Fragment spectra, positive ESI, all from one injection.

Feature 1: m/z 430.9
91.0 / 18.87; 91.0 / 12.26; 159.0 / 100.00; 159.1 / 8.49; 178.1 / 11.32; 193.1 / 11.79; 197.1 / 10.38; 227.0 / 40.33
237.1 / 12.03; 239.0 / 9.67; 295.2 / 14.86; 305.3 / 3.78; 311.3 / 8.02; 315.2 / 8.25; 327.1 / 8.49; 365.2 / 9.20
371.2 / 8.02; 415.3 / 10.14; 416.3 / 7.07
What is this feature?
Likely inorganic or metal-containing ion. A better scan would help confirm this. Retention time: 10.6 min.

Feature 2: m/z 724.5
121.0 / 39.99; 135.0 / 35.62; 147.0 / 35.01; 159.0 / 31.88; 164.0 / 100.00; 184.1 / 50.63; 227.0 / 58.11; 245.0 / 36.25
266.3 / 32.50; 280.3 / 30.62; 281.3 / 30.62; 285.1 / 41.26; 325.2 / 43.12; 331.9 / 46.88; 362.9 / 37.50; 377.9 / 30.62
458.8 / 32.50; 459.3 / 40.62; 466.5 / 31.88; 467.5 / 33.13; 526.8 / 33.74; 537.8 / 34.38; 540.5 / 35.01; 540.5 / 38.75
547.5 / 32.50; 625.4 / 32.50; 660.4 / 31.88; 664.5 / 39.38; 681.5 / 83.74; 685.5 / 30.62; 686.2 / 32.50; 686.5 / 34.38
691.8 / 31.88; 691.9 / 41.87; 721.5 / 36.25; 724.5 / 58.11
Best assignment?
Tentative composition C39H76NNaO7P+. This ion alone may not settle the call. Retention time: 10.0 min.

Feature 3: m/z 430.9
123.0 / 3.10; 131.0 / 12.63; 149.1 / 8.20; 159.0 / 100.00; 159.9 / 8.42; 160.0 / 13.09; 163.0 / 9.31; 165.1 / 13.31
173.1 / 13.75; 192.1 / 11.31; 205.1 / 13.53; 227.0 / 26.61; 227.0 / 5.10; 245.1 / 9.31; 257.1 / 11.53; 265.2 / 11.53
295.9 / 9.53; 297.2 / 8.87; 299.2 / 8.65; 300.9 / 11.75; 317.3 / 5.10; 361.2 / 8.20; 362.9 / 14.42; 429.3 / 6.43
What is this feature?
Likely inorganic or metal-containing ion. A better scan would help confirm this. Retention time: 10.0 min.

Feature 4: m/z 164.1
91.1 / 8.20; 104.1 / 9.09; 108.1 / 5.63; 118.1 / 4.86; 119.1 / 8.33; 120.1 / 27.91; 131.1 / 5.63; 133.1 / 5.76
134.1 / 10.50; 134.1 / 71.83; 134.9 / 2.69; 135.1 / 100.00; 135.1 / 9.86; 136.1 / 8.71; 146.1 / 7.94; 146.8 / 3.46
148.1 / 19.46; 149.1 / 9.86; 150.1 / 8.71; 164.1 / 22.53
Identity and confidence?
Tentative composition C11H18N+. A better scan would help confirm this. Retention time: 10.3 min.

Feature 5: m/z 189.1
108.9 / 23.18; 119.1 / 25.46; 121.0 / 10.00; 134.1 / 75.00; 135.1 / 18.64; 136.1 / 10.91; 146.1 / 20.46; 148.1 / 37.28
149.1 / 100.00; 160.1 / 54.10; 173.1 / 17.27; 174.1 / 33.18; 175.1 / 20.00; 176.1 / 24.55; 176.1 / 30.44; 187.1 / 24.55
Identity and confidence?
Ion formula C12H17N2+; adduct and structure open. A better scan would help confirm this. Retention time: 10.5 min.

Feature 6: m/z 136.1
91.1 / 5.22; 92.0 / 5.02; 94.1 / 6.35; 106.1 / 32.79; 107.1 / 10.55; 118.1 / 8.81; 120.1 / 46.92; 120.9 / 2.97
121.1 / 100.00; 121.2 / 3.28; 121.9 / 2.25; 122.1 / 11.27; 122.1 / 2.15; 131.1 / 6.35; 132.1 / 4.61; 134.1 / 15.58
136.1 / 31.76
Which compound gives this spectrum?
Ion formula C9H14N+; adduct and structure open. Retention time: 10.3 min.

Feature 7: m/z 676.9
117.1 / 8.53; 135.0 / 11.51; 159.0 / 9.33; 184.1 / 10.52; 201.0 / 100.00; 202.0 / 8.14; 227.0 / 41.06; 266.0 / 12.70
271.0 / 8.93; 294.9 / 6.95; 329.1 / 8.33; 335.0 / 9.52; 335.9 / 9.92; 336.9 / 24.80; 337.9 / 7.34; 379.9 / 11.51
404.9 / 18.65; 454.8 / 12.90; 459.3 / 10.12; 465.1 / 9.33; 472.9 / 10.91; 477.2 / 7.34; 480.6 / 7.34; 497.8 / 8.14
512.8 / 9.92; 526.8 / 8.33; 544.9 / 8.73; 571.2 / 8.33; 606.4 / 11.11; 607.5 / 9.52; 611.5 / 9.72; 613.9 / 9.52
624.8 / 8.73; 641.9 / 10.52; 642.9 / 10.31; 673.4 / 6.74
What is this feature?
Likely inorganic or metal-containing ion. Retention time: 10.5 min.

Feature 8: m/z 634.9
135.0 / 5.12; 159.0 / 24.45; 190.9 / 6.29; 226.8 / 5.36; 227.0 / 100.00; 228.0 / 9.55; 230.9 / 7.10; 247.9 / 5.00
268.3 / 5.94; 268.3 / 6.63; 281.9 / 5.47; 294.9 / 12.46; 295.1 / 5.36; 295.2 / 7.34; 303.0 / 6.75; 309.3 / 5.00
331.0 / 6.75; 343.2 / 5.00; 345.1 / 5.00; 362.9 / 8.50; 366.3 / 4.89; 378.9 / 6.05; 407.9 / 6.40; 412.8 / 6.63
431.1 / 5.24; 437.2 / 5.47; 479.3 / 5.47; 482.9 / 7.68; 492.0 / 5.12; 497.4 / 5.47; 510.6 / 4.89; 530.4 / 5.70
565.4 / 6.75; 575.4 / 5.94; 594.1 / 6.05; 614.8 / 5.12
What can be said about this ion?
Likely inorganic or metal-containing ion. A better scan would help confirm this. Retention time: 10.4 min.

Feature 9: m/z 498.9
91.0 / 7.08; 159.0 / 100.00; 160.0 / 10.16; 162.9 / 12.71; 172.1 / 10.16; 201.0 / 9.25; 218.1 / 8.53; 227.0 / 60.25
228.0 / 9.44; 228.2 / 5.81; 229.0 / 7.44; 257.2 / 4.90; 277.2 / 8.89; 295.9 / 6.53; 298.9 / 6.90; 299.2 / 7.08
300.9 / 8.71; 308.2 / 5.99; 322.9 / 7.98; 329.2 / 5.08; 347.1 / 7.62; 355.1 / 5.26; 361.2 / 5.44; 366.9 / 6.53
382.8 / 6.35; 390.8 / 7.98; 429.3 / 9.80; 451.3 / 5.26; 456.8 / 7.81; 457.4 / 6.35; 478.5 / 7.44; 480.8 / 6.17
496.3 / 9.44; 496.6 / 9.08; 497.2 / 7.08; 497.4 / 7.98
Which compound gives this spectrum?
Likely inorganic or metal-containing ion. A better scan would help confirm this. Retention time: 10.4 min.

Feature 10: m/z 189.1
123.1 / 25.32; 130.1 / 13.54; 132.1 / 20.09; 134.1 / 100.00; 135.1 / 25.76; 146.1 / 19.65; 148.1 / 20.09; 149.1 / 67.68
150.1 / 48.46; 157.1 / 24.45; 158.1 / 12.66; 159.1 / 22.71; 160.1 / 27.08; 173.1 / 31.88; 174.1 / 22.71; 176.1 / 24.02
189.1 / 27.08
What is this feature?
Ion formula C12H17N2+; adduct and structure open. A better scan would help confirm this. Retention time: 10.0 min.

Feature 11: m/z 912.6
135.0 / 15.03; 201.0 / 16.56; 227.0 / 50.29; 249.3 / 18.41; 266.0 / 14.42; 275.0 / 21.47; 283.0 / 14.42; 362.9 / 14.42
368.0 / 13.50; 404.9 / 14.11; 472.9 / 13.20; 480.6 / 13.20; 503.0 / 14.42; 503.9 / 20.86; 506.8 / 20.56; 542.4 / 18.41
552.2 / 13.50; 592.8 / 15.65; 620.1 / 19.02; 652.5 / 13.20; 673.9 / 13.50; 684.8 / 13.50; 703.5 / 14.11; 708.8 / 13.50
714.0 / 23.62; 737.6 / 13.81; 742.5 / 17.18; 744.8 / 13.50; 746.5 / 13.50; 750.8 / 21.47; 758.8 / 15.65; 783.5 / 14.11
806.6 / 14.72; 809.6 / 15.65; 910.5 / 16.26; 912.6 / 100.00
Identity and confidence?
Tentative composition C48H91NNaO13+. This ion alone may not settle the call. Retention time: 10.2 min.

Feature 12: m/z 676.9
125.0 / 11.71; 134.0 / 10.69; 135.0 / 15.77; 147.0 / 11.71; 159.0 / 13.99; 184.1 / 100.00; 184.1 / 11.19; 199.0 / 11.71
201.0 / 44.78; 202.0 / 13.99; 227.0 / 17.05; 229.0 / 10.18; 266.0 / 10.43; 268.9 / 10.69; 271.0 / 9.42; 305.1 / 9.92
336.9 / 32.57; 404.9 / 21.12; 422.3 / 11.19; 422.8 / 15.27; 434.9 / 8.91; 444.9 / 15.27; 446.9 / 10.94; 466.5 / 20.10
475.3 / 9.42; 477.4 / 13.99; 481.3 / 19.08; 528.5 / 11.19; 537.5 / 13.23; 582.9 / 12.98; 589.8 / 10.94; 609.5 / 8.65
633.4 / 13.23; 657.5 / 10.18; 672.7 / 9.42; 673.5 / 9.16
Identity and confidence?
Likely inorganic or metal-containing ion. Retention time: 10.0 min.

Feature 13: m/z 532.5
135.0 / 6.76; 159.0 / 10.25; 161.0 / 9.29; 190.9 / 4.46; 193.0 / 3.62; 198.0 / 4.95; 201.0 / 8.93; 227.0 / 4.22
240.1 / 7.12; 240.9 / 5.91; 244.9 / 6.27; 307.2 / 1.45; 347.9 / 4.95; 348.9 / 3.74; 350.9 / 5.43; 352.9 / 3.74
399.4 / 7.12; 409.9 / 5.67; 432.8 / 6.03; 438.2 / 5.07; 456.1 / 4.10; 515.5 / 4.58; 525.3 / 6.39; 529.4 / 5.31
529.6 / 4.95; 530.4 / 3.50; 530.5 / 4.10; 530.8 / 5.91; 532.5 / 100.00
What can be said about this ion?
Ion formula C32H63NNaO3+; adduct and structure open. This ion alone may not settle the call. Retention time: 10.2 min.

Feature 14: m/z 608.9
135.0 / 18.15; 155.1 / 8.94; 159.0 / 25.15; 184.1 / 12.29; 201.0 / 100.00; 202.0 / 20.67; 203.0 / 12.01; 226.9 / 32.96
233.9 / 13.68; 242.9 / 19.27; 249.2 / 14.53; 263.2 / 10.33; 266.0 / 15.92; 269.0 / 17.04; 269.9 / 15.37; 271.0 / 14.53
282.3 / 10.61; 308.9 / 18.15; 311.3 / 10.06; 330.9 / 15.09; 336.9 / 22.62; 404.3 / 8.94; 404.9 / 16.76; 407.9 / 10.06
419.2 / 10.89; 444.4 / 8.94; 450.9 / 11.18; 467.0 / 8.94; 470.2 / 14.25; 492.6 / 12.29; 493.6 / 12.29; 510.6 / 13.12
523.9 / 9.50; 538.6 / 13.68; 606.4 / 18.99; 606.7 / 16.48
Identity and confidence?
Likely inorganic or metal-containing ion. Retention time: 10.1 min.

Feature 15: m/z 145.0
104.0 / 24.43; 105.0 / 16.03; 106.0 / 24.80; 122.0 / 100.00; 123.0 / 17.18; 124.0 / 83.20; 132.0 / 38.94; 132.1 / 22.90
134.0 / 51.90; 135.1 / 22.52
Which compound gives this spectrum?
Likely inorganic or metal-containing ion. A better scan would help confirm this. Retention time: 10.3 min.

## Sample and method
Source: Homo sapiens
Acquired on: maXis
Study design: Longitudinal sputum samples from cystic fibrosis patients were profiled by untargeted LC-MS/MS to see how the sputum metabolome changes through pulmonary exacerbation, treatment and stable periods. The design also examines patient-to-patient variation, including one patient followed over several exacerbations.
Extract: ethyl acetate then methanol
Method: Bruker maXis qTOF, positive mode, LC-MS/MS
Material: sputum
Clinical group: cystic fibrosis
Data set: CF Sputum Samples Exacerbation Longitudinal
Tags: cystic fibrosis, sputum
